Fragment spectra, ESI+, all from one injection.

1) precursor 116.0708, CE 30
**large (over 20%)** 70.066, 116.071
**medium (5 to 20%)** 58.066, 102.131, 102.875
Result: C5H10NO2+; most likely C5H9NO2 as [M+H]+. No structure assigned. Likely class: Carboxylic acids and derivatives. The spectrum may be mixed. Observed at 777 s.
Peaks: m/z 58.066 C3H8N+; m/z 70.066 C4H8N+; m/z 116.071 precursor
Candidates for C5H9NO2 [M+H]+, with the chance of each: Proline, O=C(O)C1CCCN1 (0.32); Allylglycine, C=CCC(N)C(=O)O (0.04); not listed (0.64)

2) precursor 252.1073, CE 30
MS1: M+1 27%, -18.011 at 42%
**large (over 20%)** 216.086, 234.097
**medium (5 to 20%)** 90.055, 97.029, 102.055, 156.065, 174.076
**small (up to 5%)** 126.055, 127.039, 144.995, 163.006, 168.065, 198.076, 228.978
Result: Neutral losses: H2O to 234.097, 2 H2O to 216.086, C6H10O5 to 90.055. Fragments with one fitting formula: 174.076 C7H12NO4+, 102.055 C4H8NO2+, 97.029 C5H5O2+, 90.055 C3H8NO2+. Formula: undetermined. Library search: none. Observed at 681 s.

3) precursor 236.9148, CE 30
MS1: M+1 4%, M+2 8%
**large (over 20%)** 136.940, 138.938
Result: Likely inorganic or metal-containing ion. Observed at 722 s.

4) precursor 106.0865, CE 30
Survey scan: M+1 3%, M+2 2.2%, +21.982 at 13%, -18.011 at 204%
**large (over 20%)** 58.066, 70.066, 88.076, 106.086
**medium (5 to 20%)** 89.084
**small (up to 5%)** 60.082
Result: Tentatively Diethanolamine, OCCNCCO (C4H11NO2, [M+H]+). Likely class: Organonitrogen compounds. Observed at 745 s.
Peaks: m/z 58.066 C3H8N+; m/z 60.082 C3H10N+; m/z 70.066 C4H8N+; m/z 88.076 C4H10NO+; m/z 106.086 precursor
Candidates for C4H11NO2 [M+H]+, with the chance of each: Diethanolamine, OCCNCCO (0.70); not listed (0.30)

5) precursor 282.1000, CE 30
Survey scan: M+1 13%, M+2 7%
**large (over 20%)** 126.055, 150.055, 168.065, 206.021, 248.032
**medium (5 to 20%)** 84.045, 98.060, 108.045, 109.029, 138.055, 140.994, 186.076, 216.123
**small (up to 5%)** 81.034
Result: Ion formula probably C10H20NO6S+. Observed at 682 s.
Peaks: m/z 81.034 C5H5O+; m/z 84.045 C4H6NO+; m/z 98.060 C5H8NO+; m/z 108.045 C6H6NO+; m/z 109.029 C6H5O2+; m/z 126.055 C6H8NO2+; m/z 138.055 C7H8NO2+; m/z 150.055 C8H8NO2+; m/z 168.065 C8H10NO3+; m/z 186.076 C8H12NO4+; m/z 216.123 C10H18NO4+
Candidates for C10H19NO6S [M+H]+, with the chance of each: CC(=O)NC1C(OCCS)OC(CO)C(O)C1O (0.34); not listed (0.66)

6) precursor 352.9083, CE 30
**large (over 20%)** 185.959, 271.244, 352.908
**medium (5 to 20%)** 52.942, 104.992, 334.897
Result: Likely inorganic or metal-containing ion. Observed at 1185 s.

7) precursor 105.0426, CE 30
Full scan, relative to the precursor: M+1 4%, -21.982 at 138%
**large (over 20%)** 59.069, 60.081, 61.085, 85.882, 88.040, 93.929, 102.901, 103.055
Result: Fragments with one fitting formula: 88.040 C3H6NO2+. Formula: undetermined. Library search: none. Observed at 821 s.

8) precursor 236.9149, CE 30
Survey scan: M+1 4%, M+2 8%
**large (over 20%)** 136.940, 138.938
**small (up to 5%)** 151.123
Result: Likely inorganic or metal-containing ion. A better scan would help confirm this. Observed at 715 s.

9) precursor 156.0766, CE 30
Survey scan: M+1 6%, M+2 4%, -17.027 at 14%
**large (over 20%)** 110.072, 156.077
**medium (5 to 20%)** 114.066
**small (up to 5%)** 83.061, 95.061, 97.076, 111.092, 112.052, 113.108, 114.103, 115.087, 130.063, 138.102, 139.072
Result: Likely histidine, NC(Cc1c[nH]cn1)C(=O)O (C6H9N3O2, [M+H]+). Likely class: Carboxylic acids and derivatives. Observed at 1029 s.
Peaks: m/z 95.061 C5H7N2+; m/z 110.072 C5H8N3+ histidine immonium; m/z 114.066 C4H8N3O+; m/z 156.077 precursor
Candidates for C6H9N3O2 [M+H]+, with the chance of each: histidine, NC(Cc1c[nH]cn1)C(=O)O (0.89); not listed (0.11)

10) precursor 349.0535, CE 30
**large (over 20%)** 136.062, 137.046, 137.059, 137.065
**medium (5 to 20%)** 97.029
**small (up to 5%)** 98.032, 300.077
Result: Fragments with one fitting formula: 137.046 C5H5N4O+, 136.062 C5H6N5+, 97.029 C5H5O2+. Formula: undetermined. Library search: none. The spectrum may be mixed. Observed at 675 s.

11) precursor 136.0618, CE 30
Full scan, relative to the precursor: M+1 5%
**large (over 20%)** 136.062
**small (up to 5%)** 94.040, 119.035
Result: The ion is C5H6N5+. Observed at 838 s.
Peaks: m/z 94.040 C4H4N3+; m/z 119.035 C5H3N4+; m/z 136.062 precursor

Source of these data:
Source: Mus musculus
Instrument: Thermo Q Exactive HF-X Orbitrap
Extract: acetonitrile/methanol/water 4/4/2
Material: Liver
Method: HILIC positive mode
Genotype: hepatic Pptc7 knockout
Treatment: fasting 18 h
Sample: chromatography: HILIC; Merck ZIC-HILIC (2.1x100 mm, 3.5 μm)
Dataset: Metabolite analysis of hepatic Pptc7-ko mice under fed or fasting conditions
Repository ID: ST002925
